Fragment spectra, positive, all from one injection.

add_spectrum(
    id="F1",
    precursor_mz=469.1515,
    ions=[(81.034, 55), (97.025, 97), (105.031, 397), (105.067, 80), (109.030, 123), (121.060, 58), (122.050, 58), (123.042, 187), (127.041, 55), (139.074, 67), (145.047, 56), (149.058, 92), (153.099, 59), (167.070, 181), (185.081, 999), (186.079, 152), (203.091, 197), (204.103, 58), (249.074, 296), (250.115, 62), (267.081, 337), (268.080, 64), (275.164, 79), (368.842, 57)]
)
Best ion formula, uncertain: C18H29O14+. tR 5.3 min.
Fragment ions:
  81.034: C5H5O+
  139.074: C8H11O2+
  149.058: C9H9O2+
  167.070: C9H11O3+
  185.081: C9H13O4+
  203.091: C9H15O5+
  249.074: C13H13O5+

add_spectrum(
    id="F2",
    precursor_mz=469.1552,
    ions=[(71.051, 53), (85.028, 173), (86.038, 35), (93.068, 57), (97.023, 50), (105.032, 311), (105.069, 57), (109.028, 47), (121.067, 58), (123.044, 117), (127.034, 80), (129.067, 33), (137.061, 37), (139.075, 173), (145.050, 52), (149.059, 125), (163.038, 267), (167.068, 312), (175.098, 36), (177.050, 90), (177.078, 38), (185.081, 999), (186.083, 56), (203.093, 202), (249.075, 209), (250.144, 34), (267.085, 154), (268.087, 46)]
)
Best ion formula, uncertain: C18H29O14+. tR 5.8 min.
Fragment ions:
  85.028: C4H5O2+
  93.068: C7H9+
  105.032: C7H5O+
  105.069: C8H9+
  109.028: C6H5O2+
  123.044: C7H7O2+
  139.075: C8H11O2+
  145.050: C6H9O4+
  149.059: C9H9O2+
  163.038: C9H7O3+
  185.081: C9H13O4+
  203.093: C9H15O5+
  249.075: C13H13O5+

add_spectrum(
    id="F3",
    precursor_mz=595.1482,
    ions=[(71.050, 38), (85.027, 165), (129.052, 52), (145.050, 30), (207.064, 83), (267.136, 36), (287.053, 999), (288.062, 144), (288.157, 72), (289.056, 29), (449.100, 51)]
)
Tentatively Tiliroside, O=C(C=Cc1ccc(O)cc1)OCC1OC(Oc2c(-c3ccc(O)cc3)oc3cc(O)cc(O)c3c2=O)C(O)C(O)C1O or a related isomer (C30H26O13, [M+H]+). Likely class: Flavonoids. tR 6.2 min.
Candidates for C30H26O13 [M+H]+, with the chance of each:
  Tiliroside, O=C(C=Cc1ccc(O)cc1)OCC1OC(Oc2c(-c3ccc(O)cc3)oc3cc(O)cc(O)c3c2=O)C(O)C(O)C1O 38%
  other 62%
Fragment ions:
  85.027: C4H5O2+
  207.064: C11H11O4+
  287.053: C15H11O6+
  449.100: C28H17O6+

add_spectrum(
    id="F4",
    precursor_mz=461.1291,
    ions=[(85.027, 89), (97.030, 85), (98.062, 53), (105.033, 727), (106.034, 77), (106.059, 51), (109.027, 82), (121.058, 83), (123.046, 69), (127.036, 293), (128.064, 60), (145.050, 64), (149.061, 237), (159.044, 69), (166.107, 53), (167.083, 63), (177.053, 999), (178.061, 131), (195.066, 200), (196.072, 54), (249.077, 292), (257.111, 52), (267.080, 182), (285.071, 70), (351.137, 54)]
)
Ion C19H25O13+, likely [M+H]+ of C19H24O13; structure open. tR 6.4 min.
Fragment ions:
  85.027: C4H5O2+
  105.033: C7H5O+
  109.027: C6H5O2+
  145.050: C6H9O4+
  149.061: C9H9O2+
  159.044: C10H7O2+
  167.083: C13H11+
  177.053: C10H9O3+
  195.066: C10H11O4+
  249.077: C13H13O5+

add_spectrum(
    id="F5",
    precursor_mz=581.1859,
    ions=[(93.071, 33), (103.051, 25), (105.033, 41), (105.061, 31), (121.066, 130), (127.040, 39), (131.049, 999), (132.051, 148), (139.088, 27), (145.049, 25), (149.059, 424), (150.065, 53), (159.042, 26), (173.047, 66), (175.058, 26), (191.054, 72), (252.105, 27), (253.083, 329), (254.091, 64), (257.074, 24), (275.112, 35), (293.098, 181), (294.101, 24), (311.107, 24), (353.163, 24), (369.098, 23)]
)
Best ion formula, uncertain: C27H33O14+. A better scan would help confirm this. tR 6.6 min.
Fragment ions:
  105.033: C7H5O+
  121.066: C8H9O+
  131.049: C9H7O+
  149.059: C9H9O2+
  191.054: C7H11O6+
  253.083: C16H13O3+
  293.098: C22H13O+

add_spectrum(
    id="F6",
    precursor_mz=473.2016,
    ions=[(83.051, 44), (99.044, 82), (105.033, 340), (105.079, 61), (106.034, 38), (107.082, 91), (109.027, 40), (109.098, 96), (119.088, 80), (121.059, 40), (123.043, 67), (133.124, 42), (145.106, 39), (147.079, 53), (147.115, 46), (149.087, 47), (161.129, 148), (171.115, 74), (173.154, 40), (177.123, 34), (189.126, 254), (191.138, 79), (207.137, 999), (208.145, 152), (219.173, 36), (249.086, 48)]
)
Best ion formula, uncertain: C22H33O11+. tR 7.1 min.
Fragment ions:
  83.051: C5H7O+
  99.044: C5H7O2+
  105.033: C7H5O+
  123.043: C7H7O2+
  133.124: C7H17O2+
  147.079: C10H11O+
  147.115: C11H15+
  171.115: C13H15+
  189.126: C13H17O+
  207.137: C13H19O2+

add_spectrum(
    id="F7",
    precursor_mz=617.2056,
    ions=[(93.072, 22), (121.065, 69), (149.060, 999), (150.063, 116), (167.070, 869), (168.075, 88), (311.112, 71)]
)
Best ion formula, uncertain: C27H37O16+. tR 7.2 min.
Fragment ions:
  121.065: C8H9O+
  149.060: C9H9O2+
  167.070: C9H11O3+
  311.112: C15H19O7+

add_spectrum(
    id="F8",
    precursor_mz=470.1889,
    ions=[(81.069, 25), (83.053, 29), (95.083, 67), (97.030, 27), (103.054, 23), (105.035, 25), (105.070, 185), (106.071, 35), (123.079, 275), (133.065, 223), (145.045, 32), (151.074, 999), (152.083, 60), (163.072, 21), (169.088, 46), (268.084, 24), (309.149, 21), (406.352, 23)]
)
Ion C18H32NO13+, likely [M+NH4]+ of C18H28O13; structure open. tR 7.6 min.
Fragment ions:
  105.070: C8H9+
  123.079: C8H11O+
  133.065: C9H9O+
  151.074: C9H11O2+

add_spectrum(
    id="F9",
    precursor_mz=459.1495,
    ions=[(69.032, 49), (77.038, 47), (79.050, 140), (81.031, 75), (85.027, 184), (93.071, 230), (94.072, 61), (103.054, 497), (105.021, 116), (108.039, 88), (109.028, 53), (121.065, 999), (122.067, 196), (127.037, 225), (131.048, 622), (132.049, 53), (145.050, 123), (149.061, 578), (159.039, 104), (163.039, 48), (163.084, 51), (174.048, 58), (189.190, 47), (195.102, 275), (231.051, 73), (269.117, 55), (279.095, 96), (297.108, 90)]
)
Best ion formula, uncertain: C20H27O12+. tR 7.8 min.
Fragment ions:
  69.032: C4H5O+
  77.038: C6H5+
  85.027: C4H5O2+
  93.071: C7H9+
  103.054: C8H7+
  109.028: C6H5O2+
  121.065: C8H9O+
  127.037: C6H7O3+
  131.048: C9H7O+
  145.050: C6H9O4+
  149.061: C9H9O2+
  163.039: C9H7O3+
  195.102: C11H15O3+
  231.051: C9H11O7+
  269.117: C17H17O3+

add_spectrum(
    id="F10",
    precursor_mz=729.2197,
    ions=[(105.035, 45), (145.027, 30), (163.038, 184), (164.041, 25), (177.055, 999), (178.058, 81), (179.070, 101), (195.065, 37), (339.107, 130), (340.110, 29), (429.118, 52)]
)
Best ion formula, uncertain: C32H41O19+. tR 9.6 min.
Fragment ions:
  105.035: C7H5O+
  163.038: C9H7O3+
  177.055: C10H9O3+
  179.070: C10H11O3+
  339.107: C16H19O8+
  429.118: C22H21O9+

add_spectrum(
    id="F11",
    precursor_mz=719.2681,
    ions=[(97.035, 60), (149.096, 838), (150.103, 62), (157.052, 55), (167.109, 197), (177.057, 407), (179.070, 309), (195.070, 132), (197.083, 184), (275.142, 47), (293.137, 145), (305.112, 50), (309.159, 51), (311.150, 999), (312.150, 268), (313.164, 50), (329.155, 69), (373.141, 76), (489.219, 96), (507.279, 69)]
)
Best ion formula, uncertain: C32H47O18+. tR 9.7 min.
Fragment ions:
  149.096: C10H13O+
  179.070: C10H11O3+
  275.142: C20H19O+
  293.137: C16H21O5+
  311.150: C16H23O6+
  313.164: C16H25O6+
  373.141: C24H21O4+
  489.219: C19H37O14+

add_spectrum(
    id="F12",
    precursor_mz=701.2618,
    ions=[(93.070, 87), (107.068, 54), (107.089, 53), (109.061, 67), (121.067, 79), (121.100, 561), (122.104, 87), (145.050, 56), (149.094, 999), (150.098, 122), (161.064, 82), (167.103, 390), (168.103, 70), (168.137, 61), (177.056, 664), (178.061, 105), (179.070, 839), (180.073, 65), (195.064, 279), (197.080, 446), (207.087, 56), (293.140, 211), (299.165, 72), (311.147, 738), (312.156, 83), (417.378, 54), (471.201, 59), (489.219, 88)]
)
Best ion formula, uncertain: C32H45O17+. tR 10.2 min.
Fragment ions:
  93.070: C7H9+
  107.068: C4H11O3+
  121.100: C9H13+
  145.050: C6H9O4+
  149.094: C10H13O+
  177.056: C10H9O3+
  179.070: C10H11O3+
  195.064: C10H11O4+
  197.080: C10H13O4+
  207.087: C8H15O6+
  293.140: C16H21O5+
  299.165: C19H23O3+
  311.147: C16H23O6+
  489.219: C19H37O14+

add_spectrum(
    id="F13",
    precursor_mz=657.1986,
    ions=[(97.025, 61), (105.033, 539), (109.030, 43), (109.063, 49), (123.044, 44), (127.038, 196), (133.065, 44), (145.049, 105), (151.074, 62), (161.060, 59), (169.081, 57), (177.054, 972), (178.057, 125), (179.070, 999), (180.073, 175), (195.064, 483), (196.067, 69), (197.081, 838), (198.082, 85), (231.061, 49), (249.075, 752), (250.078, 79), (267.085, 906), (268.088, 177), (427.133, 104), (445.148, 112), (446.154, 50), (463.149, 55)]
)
Ion C29H37O17+, likely [M+H]+ of C29H36O17; structure open. Likely class: Prenol lipids. tR 10.6 min.
Fragment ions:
  105.033: C7H5O+
  109.030: C6H5O2+
  109.063: C7H9O+
  123.044: C7H7O2+
  127.038: C6H7O3+
  133.065: C9H9O+
  145.049: C6H9O4+
  151.074: C9H11O2+
  161.060: C10H9O2+
  177.054: C10H9O3+
  179.070: C10H11O3+
  195.064: C10H11O4+
  197.081: C10H13O4+
  249.075: C13H13O5+
  267.085: C13H15O6+
  427.133: C12H27O16+
  445.148: C23H25O9+
  463.149: C19H27O13+

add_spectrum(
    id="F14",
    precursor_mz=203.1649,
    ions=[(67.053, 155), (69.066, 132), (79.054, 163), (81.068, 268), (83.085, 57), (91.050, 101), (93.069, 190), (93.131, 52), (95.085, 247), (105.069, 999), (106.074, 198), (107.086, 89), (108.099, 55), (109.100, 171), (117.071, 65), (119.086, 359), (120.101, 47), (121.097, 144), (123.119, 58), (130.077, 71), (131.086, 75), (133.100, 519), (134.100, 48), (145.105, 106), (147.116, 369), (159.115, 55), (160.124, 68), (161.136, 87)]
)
Best ion formula, uncertain: C11H23O3+. A better scan would help confirm this. tR 11.7 min.
Fragment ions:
  67.053: C5H7+
  79.054: C6H7+
  81.068: C6H9+
  83.085: C6H11+
  93.069: C7H9+
  95.085: C7H11+
  105.069: C8H9+ (C3H14O3 lost)
  107.086: C8H11+ (C3H12O3 lost)
  109.100: C8H13+ (C3H10O3 lost)
  119.086: C9H11+ (C2H12O3 lost)
  133.100: C10H13+ (CH10O3 lost)

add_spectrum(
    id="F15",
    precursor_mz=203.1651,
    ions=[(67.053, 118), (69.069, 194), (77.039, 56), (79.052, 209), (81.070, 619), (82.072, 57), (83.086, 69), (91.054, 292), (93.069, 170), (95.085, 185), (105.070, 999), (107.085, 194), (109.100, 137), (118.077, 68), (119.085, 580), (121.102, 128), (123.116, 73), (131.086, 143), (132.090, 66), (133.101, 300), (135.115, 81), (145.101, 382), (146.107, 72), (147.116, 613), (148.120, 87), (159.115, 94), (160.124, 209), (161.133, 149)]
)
The ion is C11H23O3+. A better scan would help confirm this. tR 12.4 min.
Fragment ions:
  67.053: C5H7+
  69.069: C5H9+
  77.039: C6H5+
  81.070: C6H9+
  83.086: C6H11+
  91.054: C7H7+
  93.069: C7H9+
  95.085: C7H11+
  105.070: C8H9+ (C3H14O3 lost)
  107.085: C8H11+ (C3H12O3 lost)
  109.100: C8H13+ (C3H10O3 lost)
  119.085: C9H11+ (C2H12O3 lost)
  121.102: C9H13+ (C2H10O3 lost)
  123.116: C9H15+ (C2H8O3 lost)
  133.101: C10H13+ (CH10O3 lost)
  135.115: C10H15+ (CH8O3 lost)

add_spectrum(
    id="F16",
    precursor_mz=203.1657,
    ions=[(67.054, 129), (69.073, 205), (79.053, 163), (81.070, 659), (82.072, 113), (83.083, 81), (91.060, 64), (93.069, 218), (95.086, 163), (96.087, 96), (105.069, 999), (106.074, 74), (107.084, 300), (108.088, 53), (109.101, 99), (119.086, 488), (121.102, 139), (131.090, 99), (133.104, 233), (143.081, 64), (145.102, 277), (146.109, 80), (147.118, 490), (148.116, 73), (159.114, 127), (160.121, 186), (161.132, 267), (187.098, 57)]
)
Best ion formula, uncertain: C11H23O3+. A better scan would help confirm this. tR 13.2 min.
Fragment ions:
  67.054: C5H7+
  79.053: C6H7+
  81.070: C6H9+
  93.069: C7H9+
  95.086: C7H11+
  105.069: C8H9+ (C3H14O3 lost)
  107.084: C8H11+ (C3H12O3 lost)
  109.101: C8H13+ (C3H10O3 lost)
  119.086: C9H11+ (C2H12O3 lost)
  121.102: C9H13+ (C2H10O3 lost)

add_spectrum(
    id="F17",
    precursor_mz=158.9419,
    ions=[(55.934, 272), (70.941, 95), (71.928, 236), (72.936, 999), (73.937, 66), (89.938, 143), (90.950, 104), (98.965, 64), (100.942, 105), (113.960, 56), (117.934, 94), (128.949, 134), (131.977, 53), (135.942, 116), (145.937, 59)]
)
Likely inorganic or metal-containing ion. tR 27.8 min.

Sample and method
Species: Eremophila pantonii
Instrument: micrOTOF-Q II
Study design: Leaf extracts of 291 species and subspecies of the plant tribe Myoporeae, mainly Eremophila, were profiled by untargeted LC-MS/MS to build a molecular network of chemical diversity. Samples are grouped by phylogenetic clade, leaf traits, pollination, distribution and traditional use. Pooled QC samples are included.
Preparation in this study: Leaf material extracted (weight normalised), 50% acetonitrile extract, LC-MS/MS on micrOTOF-Q II, used for feature-based molecular networking.
Material: leaf extract
Setting: eremean
Phylogenetic clade: h3
Title: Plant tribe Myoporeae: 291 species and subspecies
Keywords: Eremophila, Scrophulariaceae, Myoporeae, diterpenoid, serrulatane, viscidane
